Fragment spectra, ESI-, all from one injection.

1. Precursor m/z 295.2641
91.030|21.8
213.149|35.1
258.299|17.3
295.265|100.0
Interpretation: Composition C19H35O2-; not identified further. May be an in-source fragment. The spectrum may be mixed. Elutes at 1090 s. CE 30.

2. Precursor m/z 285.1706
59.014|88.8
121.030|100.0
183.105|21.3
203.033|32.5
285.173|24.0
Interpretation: Ion formula probably C15H25O5-. The spectrum may be mixed. Elutes at 1090 s. CE 30.
Peaks:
  m/z 285.173 C15H25O5- precursor
  m/z 121.030 C7H5O2-
  m/z 59.014 C2H3O2-

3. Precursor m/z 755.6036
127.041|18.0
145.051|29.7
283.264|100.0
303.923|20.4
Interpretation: Ion formula probably C44H83O9-. This scan alone may not settle the call. Elutes at 1090 s. CE 30.
Peaks:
  m/z 283.264 C18H35O2-
  m/z 145.051 C6H9O4-

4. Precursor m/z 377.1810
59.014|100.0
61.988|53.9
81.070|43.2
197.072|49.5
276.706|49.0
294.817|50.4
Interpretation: Ion formula probably C17H29O9-. This scan alone may not settle the call. Much of the strong signal is not assigned to this ion. Elutes at 1090 s. CE 30.

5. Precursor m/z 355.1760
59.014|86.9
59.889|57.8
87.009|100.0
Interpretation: Ion formula probably C18H27O7-. The spectrum may be mixed. Elutes at 1090 s. CE 30.
Peaks:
  m/z 87.009 C3H3O3-
  m/z 59.014 C2H3O2-

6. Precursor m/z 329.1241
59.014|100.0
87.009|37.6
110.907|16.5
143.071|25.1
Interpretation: Ion formula probably C15H21O8-. This scan alone may not settle the call. The spectrum may be mixed. Elutes at 1090 s. CE 30.
Peaks:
  m/z 143.071 C7H11O3-
  m/z 87.009 C3H3O3-
  m/z 59.014 C2H3O2-

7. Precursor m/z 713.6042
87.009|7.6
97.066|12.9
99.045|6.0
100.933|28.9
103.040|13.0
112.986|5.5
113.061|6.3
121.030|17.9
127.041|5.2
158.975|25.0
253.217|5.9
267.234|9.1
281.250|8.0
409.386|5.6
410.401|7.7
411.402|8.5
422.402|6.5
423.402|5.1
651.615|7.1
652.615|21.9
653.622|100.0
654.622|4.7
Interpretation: Formula candidates: C41H81N2O7- 0.63. If C41H81N2O7-: main product ions: 410.401 C26H52NO2-, 253.217 C16H29O2-, 127.041 C6H7O3-, 121.030 C7H5O2-, 113.061 C6H9O2-, 103.040 C4H7O3-, 99.045 C5H7O2-, 97.066 C6H9O-, 87.009 C3H3O3-. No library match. Elutes at 1090 s. CE 30.

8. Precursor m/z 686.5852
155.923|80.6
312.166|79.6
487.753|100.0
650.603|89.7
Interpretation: Likely inorganic or metal-containing ion. Elutes at 1091 s. CE 30.

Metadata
Organism or sample type: Caenorhabditis elegans
Instrument: Thermo Orbitrap ID-X Tribrid
Preparation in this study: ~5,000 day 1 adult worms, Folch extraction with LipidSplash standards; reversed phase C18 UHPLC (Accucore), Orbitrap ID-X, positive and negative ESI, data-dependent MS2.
Sample metadata: method: negative mode lipidomics, C18; genotype: osm-8(dr170) mutant; material: whole worms (day 1 adults); time: day 1 adult; medium: NGM plates with OP50, 51 mM NaCl
Study: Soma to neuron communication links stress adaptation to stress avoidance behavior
